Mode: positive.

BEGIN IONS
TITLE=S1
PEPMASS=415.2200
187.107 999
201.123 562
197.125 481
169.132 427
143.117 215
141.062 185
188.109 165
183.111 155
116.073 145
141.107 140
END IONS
Likely formula C18H30N4O7 ([M+H]+, ion C18H31N4O7+). A better scan would help confirm this. Confidence 0.73. It comes off at 164 s.
Peak assignments: 201.123: C9H17N2O3+; 197.125: C5H17N4O4+; 187.107: C8H15N2O3+; 143.117: C7H15N2O+

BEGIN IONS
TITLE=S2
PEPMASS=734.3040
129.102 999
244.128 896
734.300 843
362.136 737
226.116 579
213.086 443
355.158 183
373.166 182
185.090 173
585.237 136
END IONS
Likely formula C29H47N7O13S ([M+H]+, ion C29H48N7O13S+). Confidence 0.90. It comes off at 167 s.
Peak assignments: 734.300: C29H48N7O13S+ precursor; 213.086: C7H11N5O3+•; 185.090: C6H11N5O2+•; 129.102: C6H13N2O+

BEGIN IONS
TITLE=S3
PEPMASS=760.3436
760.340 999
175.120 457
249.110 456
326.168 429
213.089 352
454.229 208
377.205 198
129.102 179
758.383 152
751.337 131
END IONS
Low-mass fragments fit 129.102 C6H13N2O+. No formula scored well. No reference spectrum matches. It comes off at 169 s.

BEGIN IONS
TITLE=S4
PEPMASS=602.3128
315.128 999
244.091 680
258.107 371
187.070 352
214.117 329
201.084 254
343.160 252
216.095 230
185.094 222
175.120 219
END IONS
Likely formula C25H43N7O10 ([M+H]+, ion C25H44N7O10+). A better scan would help confirm this. Confidence 0.84. It comes off at 173 s.
Peak assignments: 315.128: C11H23O10+; 216.095: C6H12N6O3+•; 214.117: C7H14N6O2+•; 187.070: C5H9N5O3+•; 185.094: C11H11N3+•

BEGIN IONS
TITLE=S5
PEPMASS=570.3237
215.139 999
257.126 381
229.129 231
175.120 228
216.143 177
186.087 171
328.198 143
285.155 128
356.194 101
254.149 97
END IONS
Likely formula C25H43N7O8 ([M+H]+, ion C25H44N7O8+). Confidence 0.72. It comes off at 174 s.
Peak assignments: 356.194: C15H26N5O5+; 229.129: C9H17N4O3+; 215.139: C10H19N2O3+; 186.087: C7H12N3O3+; 175.120: C6H15N4O2+

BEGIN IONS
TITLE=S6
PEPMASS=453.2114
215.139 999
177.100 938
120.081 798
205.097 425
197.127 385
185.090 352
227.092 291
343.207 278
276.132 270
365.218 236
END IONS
Ion formula probably C24H29N4O5+. A better scan would help confirm this. Confidence 0.72. It comes off at 174 s.
Peak assignments: 215.139: C10H19N2O3+; 205.097: C11H13N2O2+; 120.081: C8H10N+

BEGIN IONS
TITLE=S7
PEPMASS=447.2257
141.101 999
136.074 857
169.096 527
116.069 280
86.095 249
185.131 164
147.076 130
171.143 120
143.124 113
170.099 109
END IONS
Low-mass fragments fit 147.076 C5H11N2O3+. No formula scored well. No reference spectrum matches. It comes off at 176 s.

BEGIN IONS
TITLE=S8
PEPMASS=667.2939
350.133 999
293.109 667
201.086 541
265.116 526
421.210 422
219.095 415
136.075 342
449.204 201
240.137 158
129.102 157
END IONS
Likely formula C29H42N6O12 ([M+H]+, ion C29H43N6O12+). Confidence 0.84. It comes off at 178 s.
Possible structures for C29H42N6O12 [M+H]+ (probability): CC(NC(=O)C(CCC(=O)O)NC(=O)C(NC(=O)CNC(=O)C(CCC(=O)O)NC(=O)C(N)Cc1ccc(O)cc1)C(C)C)C(=O)O (in silico), p=18%; not listed, p=82%
Peak assignments: 293.109: C9H17N4O7+; 201.086: C8H13N2O4+; 136.075: C6H8N4+•; 129.102: C6H13N2O+

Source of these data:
Sample origin: Mus musculus
Mass spectrometer: maXis
Method: C18 reverse phase, ESI positive, maXis Impact HD
Health: healthy
Material: jejunum
Background: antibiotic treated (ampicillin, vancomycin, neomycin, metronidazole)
Extract: methanol-water (7:3)
Treatment: gavage of Taurocholic acid
Study: Antibiotic Mice All Tissue
